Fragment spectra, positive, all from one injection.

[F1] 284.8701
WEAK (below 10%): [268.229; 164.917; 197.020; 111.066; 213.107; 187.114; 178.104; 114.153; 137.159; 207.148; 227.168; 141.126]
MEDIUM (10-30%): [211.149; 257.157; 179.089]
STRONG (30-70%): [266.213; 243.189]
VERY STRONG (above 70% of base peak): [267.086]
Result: Reads as inorganic or metal-containing ion. A better scan would help confirm this. Confidence 0.78. It comes off at 11 s.

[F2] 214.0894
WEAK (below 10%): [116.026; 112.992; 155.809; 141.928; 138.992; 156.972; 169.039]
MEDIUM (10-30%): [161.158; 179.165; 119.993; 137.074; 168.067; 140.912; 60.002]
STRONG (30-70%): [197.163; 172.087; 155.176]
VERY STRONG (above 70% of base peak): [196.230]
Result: Ion formula probably C10H16NO2S+. A better scan would help confirm this. Some main peaks are unassigned, so the spectrum may be mixed. It comes off at 20 s.

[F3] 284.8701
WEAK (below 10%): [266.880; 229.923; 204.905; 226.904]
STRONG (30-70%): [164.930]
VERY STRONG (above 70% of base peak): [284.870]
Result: Reads as inorganic or metal-containing ion. Confidence 0.80. It comes off at 10 s.

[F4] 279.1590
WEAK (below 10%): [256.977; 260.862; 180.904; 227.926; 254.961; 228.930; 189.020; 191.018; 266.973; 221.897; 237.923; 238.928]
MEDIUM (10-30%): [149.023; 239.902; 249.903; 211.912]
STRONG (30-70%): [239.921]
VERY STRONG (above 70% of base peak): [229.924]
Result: Ion formula probably C16H23O4+. Some main peaks are unassigned, so the spectrum may be mixed. It comes off at 16 s.

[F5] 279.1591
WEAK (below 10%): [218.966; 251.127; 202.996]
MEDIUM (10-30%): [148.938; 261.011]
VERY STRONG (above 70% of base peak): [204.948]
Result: Ion formula probably C16H23O4+. A better scan would help confirm this. Some main peaks are unassigned, so the spectrum may be mixed. It comes off at 8 s.

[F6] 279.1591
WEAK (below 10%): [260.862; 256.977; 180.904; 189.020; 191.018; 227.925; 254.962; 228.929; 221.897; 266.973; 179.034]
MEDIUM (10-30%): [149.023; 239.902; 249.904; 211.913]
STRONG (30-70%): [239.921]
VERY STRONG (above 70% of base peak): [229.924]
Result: Ion formula probably C16H23O4+. Some main peaks are unassigned, so the spectrum may be mixed. It comes off at 7 s.

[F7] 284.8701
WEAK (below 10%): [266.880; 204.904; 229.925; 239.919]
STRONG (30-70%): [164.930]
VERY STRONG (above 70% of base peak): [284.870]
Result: Reads as inorganic or metal-containing ion. Confidence 0.80. It comes off at 21 s.

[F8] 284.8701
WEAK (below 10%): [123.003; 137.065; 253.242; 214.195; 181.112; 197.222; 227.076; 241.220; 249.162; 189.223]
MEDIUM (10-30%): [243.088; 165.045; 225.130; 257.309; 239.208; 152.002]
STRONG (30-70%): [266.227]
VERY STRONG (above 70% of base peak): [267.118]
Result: Reads as inorganic or metal-containing ion. A better scan would help confirm this. Confidence 0.78. It comes off at 22 s.

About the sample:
Species: Homo sapiens
Mass spectrometer: LTQ Velos ETD
Material: blood plasma
Method: LC-MS/MS lipidomics positive mode
Clinical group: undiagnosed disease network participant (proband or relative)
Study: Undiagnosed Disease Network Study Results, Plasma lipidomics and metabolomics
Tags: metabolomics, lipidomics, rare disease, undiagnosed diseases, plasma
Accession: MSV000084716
